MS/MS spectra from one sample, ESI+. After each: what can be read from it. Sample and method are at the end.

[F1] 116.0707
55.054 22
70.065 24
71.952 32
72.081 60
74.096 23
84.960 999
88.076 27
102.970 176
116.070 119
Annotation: Composition C5H10NO2+; not identified further. Much of the strong signal is not assigned to this ion.

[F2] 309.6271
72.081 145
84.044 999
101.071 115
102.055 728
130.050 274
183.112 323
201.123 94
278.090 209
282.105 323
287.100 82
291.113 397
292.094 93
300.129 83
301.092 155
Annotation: By mass alone: 102.055 C4H8NO2+, 101.071 C4H9N2O+, 84.044 C4H6NO+, 72.081 C4H10N+. Possible markers: 84.044 (glutamate or glutamine fragment). Formula: undetermined. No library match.

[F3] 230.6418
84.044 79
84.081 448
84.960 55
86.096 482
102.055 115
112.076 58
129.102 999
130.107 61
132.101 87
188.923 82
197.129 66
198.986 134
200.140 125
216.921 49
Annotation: Formula: undetermined. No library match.

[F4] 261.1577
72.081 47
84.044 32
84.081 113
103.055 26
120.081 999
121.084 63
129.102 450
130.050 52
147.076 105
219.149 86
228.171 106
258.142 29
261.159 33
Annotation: By mass alone: 130.050 C5H8NO3+, 129.102 C6H13N2O+, 120.081 C8H10N+, 84.081 C5H10N+. Possible markers: 120.081 (phenylalanine immonium). Formula: undetermined. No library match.

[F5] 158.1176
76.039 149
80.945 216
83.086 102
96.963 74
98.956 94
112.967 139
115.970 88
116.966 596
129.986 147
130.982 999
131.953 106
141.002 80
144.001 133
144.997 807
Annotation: Best ion formula, uncertain: C8H16NO2+. The call may need more than this one scan.

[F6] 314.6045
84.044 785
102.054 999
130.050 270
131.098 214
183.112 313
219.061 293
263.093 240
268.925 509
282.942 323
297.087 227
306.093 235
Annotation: By mass alone: 102.054 C4H8NO2+, 84.044 C4H6NO+. Possible markers: 84.044 (glutamate or glutamine fragment). Formula: undetermined. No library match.

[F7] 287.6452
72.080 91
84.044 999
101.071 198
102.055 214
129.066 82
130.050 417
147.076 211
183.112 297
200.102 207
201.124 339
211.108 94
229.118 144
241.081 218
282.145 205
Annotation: By mass alone: 84.044 C4H6NO+, 72.080 C4H10N+. Possible markers: 84.044 (glutamate or glutamine fragment). Formula: undetermined. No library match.

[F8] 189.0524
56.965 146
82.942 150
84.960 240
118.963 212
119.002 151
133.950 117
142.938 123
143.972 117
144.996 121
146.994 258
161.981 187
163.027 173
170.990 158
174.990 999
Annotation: Likely calcium adduct ion: CaC3H14N2O3Na+.

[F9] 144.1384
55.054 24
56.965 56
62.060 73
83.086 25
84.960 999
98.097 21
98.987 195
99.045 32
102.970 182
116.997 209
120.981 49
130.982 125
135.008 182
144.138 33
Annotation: Best ion formula, uncertain: C8H18NO+. The call may need more than this one scan. Much of the strong signal is not assigned to this ion.

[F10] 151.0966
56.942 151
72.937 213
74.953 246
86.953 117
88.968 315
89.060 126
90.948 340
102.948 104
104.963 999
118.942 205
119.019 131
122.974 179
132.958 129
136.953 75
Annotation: Reads as inorganic or metal-containing ion.

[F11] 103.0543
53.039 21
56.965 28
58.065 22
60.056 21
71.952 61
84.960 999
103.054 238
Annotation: Best ion formula, uncertain: C8H7+. The call may need more than this one scan. Much of the strong signal is not assigned to this ion.

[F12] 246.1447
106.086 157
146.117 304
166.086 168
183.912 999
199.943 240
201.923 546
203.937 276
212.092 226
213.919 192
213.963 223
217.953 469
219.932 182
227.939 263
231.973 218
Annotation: By mass alone: 166.086 C9H12NO2+, 146.117 C7H16NO2+, 106.086 C4H12NO2+. Formula: undetermined. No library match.

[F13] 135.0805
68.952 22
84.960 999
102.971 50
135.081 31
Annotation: Best ion formula, uncertain: C9H11O+. Much of the strong signal is not assigned to this ion.

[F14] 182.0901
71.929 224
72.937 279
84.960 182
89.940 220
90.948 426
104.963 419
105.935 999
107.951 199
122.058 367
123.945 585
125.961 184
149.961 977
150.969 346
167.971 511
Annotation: Reads as inorganic or metal-containing ion.

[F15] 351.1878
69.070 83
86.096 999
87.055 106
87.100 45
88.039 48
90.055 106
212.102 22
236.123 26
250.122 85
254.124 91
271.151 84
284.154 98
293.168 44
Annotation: By mass alone: 90.055 C3H8NO2+, 87.055 C3H7N2O+, 86.096 C5H12N+, 69.070 C5H9+. Possible markers: 86.096 (leucine or isoleucine immonium). Formula: undetermined. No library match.

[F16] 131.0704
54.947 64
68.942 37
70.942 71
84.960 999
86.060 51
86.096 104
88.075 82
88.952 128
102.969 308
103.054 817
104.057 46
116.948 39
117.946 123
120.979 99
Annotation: By mass alone: 86.060 C4H8NO+. Formula: undetermined. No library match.

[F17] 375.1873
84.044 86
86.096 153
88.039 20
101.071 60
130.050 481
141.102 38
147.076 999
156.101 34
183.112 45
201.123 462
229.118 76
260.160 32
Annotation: [M+H]+ of C15H26N4O7; a weak lead is Asp-Ile-Gln, CCC(C)C(NC(=O)C(N)CC(=O)O)C(=O)NC(CCC(N)=O)C(=O)O or something close to it. Likely class: Polypeptides.
Peak assignments: 84.044: C4H6NO+; 86.096: C5H12N+; 101.071: C4H9N2O+; 130.050: C5H8NO3+; 147.076: C5H11N2O3+; 183.112: C9H15N2O2+; 201.123: C9H17N2O3+; 229.118: C10H17N2O4+
Candidates for C15H26N4O7 [M+H]+, with the chance of each: Asp-Ile-Gln, CCC(C)C(NC(=O)C(N)CC(=O)O)C(=O)NC(CCC(N)=O)C(=O)O 37%; none of these 63%

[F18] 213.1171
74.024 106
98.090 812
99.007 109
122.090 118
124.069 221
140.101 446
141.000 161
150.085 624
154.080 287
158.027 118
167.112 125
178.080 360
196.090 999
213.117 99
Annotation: Losses from the precursor: NH3 to 196.090, H2O + NH3 to 178.080, CH2O2 to 167.112. Formula: undetermined. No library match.

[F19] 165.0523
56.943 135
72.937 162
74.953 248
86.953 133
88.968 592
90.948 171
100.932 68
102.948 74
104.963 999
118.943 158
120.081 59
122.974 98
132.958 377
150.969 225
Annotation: Reads as inorganic or metal-containing ion.

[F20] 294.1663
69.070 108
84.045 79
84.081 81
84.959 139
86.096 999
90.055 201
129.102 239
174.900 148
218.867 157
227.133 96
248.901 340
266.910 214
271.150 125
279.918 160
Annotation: By mass alone: 129.102 C6H13N2O+, 90.055 C3H8NO2+, 86.096 C5H12N+, 84.081 C5H10N+, 84.045 C4H6NO+, 69.070 C5H9+. Possible markers: 86.096 (leucine or isoleucine immonium). Formula: undetermined. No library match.

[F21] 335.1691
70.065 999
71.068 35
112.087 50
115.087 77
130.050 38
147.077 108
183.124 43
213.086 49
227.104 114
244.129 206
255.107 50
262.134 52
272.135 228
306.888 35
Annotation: Best ion formula, uncertain: C14H24N4NaO4+.
Peak assignments: 70.065: C4H8N+; 112.087: C5H10N3+; 115.087: C5H11N2O+; 147.077: C5H11N2O3+; 183.124: C8H15N4O+; 213.086: C9H13N2O4+; 244.129: C10H18N3O4+ (loss of C4H6NNa)

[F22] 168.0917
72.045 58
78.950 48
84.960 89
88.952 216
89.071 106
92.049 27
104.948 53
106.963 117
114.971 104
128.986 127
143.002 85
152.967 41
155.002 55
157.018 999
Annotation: By mass alone: 89.071 C3H9N2O+. Formula: undetermined. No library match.

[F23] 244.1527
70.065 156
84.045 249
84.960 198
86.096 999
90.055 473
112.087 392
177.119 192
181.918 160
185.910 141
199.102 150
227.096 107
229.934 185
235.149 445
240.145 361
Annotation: By mass alone: 112.087 C5H10N3+, 90.055 C3H8NO2+, 86.096 C5H12N+, 84.045 C4H6NO+, 70.065 C4H8N+. Possible markers: 86.096 (leucine or isoleucine immonium), 84.045 (glutamate or glutamine fragment), 70.065 (proline immonium). Formula: undetermined. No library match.

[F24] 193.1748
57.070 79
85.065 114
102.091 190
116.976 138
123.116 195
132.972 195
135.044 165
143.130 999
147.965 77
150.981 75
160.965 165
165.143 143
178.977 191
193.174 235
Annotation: Losses from the precursor: C2H4 to 165.143. Formula: undetermined. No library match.

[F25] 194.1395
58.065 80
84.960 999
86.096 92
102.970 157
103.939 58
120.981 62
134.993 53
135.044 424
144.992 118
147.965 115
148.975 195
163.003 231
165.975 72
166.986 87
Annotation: By mass alone: 86.096 C5H12N+, 58.065 C3H8N+. Formula: undetermined. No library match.

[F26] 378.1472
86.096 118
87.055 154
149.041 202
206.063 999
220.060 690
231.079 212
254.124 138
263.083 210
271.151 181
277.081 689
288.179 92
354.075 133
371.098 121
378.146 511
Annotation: By mass alone: 87.055 C3H7N2O+, 86.096 C5H12N+. Formula: undetermined. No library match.

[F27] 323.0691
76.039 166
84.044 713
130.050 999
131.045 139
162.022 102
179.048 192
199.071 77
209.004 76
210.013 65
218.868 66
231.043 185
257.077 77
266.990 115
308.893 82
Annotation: By mass alone: 130.050 C5H8NO3+, 84.044 C4H6NO+, 76.039 C2H6NO2+. Possible markers: 84.044 (glutamate or glutamine fragment). Ranked ion formulas (unconfirmed): C14H15N2O5S+ 0.28. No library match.

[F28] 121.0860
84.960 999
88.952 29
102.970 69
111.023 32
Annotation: Likely formula C5H12O3 ([M+H]+, ion C5H13O3+). Much of the strong signal is not assigned to this ion.

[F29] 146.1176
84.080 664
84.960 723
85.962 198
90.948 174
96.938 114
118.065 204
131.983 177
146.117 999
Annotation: Best ion formula, uncertain: C7H16NO2+.
